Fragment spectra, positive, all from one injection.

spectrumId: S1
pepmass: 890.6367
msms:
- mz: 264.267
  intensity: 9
  label: "C18H34N+"
- mz: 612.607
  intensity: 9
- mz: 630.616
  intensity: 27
  label: "C42H80NO2+"
- mz: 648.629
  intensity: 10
  label: "C42H82NO3+"
- mz: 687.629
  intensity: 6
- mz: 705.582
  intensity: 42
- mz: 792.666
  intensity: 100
  label: "C48H90NO7+ (loss of H2O4S)"
- mz: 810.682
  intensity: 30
  label: "C48H92NO8+ (loss of SO3)"
- mz: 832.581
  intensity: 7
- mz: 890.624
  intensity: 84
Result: A weak lead: SHexCer 42:2;O2, C48H91NO11S, [M+H]+. (p = 0.62). RT 398 s.

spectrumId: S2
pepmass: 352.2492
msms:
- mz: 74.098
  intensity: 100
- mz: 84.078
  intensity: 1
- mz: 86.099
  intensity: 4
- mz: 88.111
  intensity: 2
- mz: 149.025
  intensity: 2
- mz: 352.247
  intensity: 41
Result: The ion is C20H34NO4+. This scan alone may not settle the call. RT 648 s.

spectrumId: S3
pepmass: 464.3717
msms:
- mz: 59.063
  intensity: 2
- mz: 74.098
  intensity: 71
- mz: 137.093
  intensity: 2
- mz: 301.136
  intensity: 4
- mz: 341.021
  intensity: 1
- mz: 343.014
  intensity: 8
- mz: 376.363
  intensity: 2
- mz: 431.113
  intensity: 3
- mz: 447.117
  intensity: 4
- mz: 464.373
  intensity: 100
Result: Best ion formula, uncertain: C28H50NO4+. This scan alone may not settle the call. RT 668 s.

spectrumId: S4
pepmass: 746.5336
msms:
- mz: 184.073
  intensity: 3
  label: "C5H15NO4P+"
- mz: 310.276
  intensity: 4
  label: "C19H36NO2+"
- mz: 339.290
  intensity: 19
  label: "C21H39O3+"
- mz: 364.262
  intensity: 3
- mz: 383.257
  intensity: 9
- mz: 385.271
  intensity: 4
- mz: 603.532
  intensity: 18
  label: "C39H71O4+"
- mz: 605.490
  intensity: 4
  label: "C34H70O6P+"
- mz: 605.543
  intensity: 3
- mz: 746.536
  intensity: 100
  label: "precursor"
Result: C40H77NO9P+; most likely C40H76NO9P as [M+H]+. No structure assigned. This scan alone may not settle the call. (p = 0.73). RT 376 s.

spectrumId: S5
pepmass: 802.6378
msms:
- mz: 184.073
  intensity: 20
  label: "C5H15NO4P+"
- mz: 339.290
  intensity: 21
  label: "C21H39O3+"
- mz: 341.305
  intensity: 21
  label: "C21H41O3+"
- mz: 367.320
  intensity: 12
  label: "C23H43O3+"
- mz: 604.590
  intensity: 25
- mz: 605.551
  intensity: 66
  label: "C39H73O4+"
- mz: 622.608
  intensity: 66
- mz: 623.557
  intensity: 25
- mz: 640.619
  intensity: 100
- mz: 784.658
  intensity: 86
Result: Best ion formula, uncertain: C45H89NO8P+. (p = 0.54). RT 460 s.

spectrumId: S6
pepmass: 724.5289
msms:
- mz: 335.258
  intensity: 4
  label: "C21H35O3+"
- mz: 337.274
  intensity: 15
  label: "C21H37O3+"
- mz: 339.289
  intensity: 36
  label: "C21H39O3+"
- mz: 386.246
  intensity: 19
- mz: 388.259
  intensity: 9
  label: "C20H39NO4P+"
- mz: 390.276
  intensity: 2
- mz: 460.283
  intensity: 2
  label: "C23H43NO6P+"
- mz: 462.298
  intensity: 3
  label: "C23H45NO6P+"
- mz: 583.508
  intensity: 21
  label: "C39H67O3+"
- mz: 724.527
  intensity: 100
  label: "precursor"
Result: A weak lead: PE O-36:5, C41H74NO7P, [M+H]+. (p = 0.64). RT 391 s.

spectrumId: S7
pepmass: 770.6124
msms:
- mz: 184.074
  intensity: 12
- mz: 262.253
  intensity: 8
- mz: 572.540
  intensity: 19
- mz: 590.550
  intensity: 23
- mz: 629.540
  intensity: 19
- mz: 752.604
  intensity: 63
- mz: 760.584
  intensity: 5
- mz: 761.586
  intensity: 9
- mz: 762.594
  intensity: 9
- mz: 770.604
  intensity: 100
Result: Precursor loses H2O to 752.604, C6H12O6 to 590.550. RT 409 s.

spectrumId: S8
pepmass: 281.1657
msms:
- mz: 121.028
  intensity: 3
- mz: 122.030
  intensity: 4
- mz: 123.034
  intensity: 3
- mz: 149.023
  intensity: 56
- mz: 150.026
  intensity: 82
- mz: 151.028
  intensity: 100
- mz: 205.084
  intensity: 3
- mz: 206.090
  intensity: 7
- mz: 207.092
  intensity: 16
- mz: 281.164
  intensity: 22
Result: Best ion formula, uncertain: C16H23O4+. The selected precursor is its M+2 isotope peak. RT 677 s.

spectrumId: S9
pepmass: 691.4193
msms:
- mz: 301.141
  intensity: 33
  label: "C16H22NaO4+"
- mz: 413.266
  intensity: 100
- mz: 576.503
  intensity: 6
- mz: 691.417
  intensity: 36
  label: "precursor"
Result: Best ion formula, uncertain: C40H60NaO8+. This scan alone may not settle the call. (p = 0.77). RT 567 s.

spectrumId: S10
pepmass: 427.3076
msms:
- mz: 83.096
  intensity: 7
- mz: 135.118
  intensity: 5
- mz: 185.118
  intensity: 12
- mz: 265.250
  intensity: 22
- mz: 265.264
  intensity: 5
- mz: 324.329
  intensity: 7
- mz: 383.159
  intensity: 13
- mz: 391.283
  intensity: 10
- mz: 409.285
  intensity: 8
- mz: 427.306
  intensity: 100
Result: Best ion formula, uncertain: C24H43O6+. This scan alone may not settle the call. RT 577 s.

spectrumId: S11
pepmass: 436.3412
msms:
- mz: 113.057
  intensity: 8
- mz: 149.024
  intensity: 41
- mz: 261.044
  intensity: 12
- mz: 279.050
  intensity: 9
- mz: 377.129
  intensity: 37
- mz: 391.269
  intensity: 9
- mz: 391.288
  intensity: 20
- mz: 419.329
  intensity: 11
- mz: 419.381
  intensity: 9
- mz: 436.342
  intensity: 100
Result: The ion is C26H46NO4+. This scan alone may not settle the call. RT 666 s.

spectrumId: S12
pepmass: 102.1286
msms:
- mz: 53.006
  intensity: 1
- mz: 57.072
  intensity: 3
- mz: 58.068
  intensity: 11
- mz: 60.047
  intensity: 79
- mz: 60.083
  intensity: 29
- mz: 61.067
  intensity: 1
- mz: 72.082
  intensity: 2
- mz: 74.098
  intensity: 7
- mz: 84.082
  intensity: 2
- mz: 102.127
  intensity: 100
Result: Best ion formula, uncertain: C6H16N+. RT 683 s.

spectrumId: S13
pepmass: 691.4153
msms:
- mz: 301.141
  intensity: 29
  label: "C16H22NaO4+"
- mz: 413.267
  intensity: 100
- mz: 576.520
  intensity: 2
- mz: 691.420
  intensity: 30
  label: "precursor"
Result: Best ion formula, uncertain: C40H60NaO8+. This scan alone may not settle the call. (p = 0.89). RT 666 s.

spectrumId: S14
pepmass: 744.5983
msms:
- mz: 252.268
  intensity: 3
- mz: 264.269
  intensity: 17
  label: "C18H34N+"
- mz: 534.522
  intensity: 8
  label: "C35H68NO2+"
- mz: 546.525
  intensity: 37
  label: "C36H68NO2+"
- mz: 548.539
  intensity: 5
  label: "C36H70NO2+"
- mz: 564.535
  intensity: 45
  label: "C36H70NO3+"
- mz: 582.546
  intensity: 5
  label: "C36H72NO4+"
- mz: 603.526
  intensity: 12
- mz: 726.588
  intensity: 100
  label: "C42H80NO8+ (loss of H2O)"
- mz: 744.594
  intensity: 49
  label: "precursor"
Result: A weak lead: HexCer 36:1;O3, C42H81NO9, [M+H]+. (p = 0.54). RT 399 s.

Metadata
Organism: Mus musculus
Material: sciatic nerve
Strain: C57BL/6
Time: 24 weeks of age
Treatment: control diet
Project: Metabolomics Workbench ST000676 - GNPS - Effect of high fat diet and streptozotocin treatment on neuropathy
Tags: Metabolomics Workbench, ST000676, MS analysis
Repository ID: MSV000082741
